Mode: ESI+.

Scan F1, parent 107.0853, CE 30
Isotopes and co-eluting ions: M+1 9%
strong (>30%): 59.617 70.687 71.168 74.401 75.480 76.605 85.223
Composition C8H11+; not identified further. Possibly formed in the source. Much of the strong signal is not assigned to this ion. Retention time: 766 s.

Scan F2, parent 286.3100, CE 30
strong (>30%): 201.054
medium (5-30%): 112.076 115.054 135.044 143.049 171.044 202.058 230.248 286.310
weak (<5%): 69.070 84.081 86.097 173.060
Composition C18H40NO+; not identified further. A better scan would help confirm this. Much of the strong signal is not assigned to this ion. The spectrum may be mixed. Retention time: 753 s.

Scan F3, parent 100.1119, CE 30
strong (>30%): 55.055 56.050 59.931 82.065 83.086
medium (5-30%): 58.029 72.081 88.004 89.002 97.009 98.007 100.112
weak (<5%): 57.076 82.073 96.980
Precursor loses NH3 to 83.086, C2H7N to 55.055. Ion C6H14N+, likely [M+H]+ of C6H13N; structure open. A better scan would help confirm this. Estimated probability 0.83. The spectrum may be mixed. Retention time: 761 s.
Structure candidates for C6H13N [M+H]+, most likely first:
  Cyclohexylamine, NC1CCCCC1, p=0.38
  CC1CCCCN1, p=0.04
  not listed, p=0.58

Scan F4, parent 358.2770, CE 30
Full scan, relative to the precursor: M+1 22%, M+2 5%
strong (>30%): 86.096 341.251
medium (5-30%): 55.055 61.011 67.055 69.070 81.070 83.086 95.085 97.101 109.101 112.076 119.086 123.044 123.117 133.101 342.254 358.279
Precursor loses NH3 to 341.251. Tentative composition C20H40NO2S+. The call may need more than this one scan. Estimated probability 0.67. Retention time: 773 s.
Structure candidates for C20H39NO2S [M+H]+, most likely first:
  CCCCCCCCCCCCCCCC1NC(C(=O)OC)CS1 (in silico), p=0.11
  not listed, p=0.89

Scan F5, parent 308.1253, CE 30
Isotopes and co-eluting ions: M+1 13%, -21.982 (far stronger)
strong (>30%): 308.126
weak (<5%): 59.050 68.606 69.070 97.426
Composition C17H19NNaO3+; not identified further. Another ion of the same compound would help confirm this. Retention time: 752 s.

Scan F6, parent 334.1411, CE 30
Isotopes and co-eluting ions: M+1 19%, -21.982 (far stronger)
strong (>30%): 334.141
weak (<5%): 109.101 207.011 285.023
Composition C19H21NNaO3+; not identified further. Another ion of the same compound would help confirm this. Retention time: 775 s.

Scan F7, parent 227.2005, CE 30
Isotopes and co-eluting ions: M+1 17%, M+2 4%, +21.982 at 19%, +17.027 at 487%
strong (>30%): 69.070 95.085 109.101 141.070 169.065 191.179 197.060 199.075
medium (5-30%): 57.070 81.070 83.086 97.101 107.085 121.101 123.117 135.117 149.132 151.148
Precursor loses 2 H2O to 191.179. Composition C14H27O2+; not identified further. Estimated probability 0.96. Retention time: 775 s.

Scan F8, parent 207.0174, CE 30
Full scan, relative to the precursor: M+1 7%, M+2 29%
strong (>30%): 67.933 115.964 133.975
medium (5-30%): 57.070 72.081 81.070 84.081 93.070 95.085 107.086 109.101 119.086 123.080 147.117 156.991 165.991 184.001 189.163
Unassigned. Retention time: 760 s.

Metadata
Instrument: Thermo Scientific Q Exactive Plus
Accession: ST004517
